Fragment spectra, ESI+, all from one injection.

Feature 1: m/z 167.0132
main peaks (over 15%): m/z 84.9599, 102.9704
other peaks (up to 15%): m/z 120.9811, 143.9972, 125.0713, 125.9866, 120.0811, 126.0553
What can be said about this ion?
Reads as inorganic or metal-containing ion. Estimated probability 0.80. tR 3.0 min.

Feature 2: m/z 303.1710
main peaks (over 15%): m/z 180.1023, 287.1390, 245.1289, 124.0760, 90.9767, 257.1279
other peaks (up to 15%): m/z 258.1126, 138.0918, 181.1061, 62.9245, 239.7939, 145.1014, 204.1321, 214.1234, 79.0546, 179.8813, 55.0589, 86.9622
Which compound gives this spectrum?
Ion formula C17H23N2O3+; adduct and structure open. This scan alone may not settle the call. Estimated probability 0.91. tR 3.1 min.
Peaks:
- 124.0760 C7H10NO+
- 138.0918 C8H12NO+
- 145.1014 C11H13+
- 180.1023 C10H14NO2+
- 214.1234 C14H16NO+
- 245.1289 C14H17N2O2+
- 258.1126 C15H16NO3+
- 287.1390 C16H19N2O3+

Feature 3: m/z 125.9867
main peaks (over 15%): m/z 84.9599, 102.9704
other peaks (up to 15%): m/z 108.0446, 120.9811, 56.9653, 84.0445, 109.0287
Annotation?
Reads as calcium adduct ion (CaC3H4NO2+). Estimated probability 0.65. tR 3.1 min.

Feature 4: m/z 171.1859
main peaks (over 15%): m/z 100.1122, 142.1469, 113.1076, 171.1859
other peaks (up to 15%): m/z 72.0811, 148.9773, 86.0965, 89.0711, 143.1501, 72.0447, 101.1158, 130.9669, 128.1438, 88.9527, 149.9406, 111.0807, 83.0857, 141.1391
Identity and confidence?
Ion C10H23N2+, likely [M+H]+ of C10H22N2; structure open. Estimated probability 0.89. tR 3.1 min.
Peaks:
- 72.0811 C4H10N+
- 86.0965 C5H12N+
- 100.1122 C6H14N+
- 113.1076 C6H13N2+
- 128.1438 C8H18N+
- 171.1859 precursor
Chance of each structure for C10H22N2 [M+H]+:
- N,N,N',N'-tetraethylethene-1,2-diamine, CCN(C=CN(CC)CC)CC (0.17)
- other (0.83)

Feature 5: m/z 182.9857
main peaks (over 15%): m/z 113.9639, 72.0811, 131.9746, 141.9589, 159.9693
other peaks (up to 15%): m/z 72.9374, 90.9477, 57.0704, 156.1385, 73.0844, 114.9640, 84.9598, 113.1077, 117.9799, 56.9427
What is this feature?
Reads as iron adduct ion (FeC5H7N2O2+). Estimated probability 0.82. tR 3.1 min.

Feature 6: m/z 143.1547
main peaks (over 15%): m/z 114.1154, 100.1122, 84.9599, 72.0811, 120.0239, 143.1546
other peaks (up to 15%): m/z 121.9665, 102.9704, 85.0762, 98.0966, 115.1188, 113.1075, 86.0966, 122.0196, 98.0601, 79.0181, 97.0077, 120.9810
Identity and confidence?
Ion C8H19N2+, likely [M+H]+ of C8H18N2; structure open. Estimated probability 0.74. tR 3.2 min.
Peaks:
- 72.0811 C4H10N+
- 85.0762 C4H9N2+
- 86.0966 C5H12N+
- 98.0966 C6H12N+
- 100.1122 C6H14N+
- 113.1075 C6H13N2+
- 143.1546 precursor

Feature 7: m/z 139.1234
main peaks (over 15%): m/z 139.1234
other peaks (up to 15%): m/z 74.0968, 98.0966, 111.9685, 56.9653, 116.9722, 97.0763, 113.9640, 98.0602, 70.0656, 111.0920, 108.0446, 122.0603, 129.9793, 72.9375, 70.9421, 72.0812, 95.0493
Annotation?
Best ion formula, uncertain: C8H15N2+. This scan alone may not settle the call. tR 3.2 min.

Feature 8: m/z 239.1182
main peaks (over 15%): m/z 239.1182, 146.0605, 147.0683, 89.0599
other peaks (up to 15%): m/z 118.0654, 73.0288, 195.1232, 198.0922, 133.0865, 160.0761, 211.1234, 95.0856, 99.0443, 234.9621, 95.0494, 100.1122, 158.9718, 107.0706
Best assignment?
Ion C15H15N2O+, likely [M+H]+ of C15H14N2O; structure open. This scan alone may not settle the call. Estimated probability 0.86. tR 3.2 min.
Peaks:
- 95.0494 C6H7O+
- 95.0856 C7H11+
- 118.0654 C8H8N+
- 146.0605 C9H8NO+
- 147.0683 C9H9NO+•
- 160.0761 C10H10NO+
- 198.0922 C13H12NO+
- 211.1234 C14H15N2+
- 239.1182 precursor
Chance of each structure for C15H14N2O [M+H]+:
- 1-methyl-3-(pyridin-4-ylmethyl)-3H-indol-2-one, CN1C(=O)C(Cc2ccncc2)c2ccccc21 (0.09)
- 1-methyl-3-(pyridin-3-ylmethyl)-3H-indol-2-one, CN1C(=O)C(Cc2cccnc2)c2ccccc21 (0.03)
- other (0.88)

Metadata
Species: Homo sapiens
Mass spectrometer: Q Exactive
Preparation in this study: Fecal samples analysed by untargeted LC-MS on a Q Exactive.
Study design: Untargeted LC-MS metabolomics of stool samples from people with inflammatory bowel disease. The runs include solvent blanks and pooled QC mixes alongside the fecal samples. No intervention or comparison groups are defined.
Clinical group: inflammatory bowel disease
Material: feces
Dataset: IBD Stool Samples Metabolomics
Keywords: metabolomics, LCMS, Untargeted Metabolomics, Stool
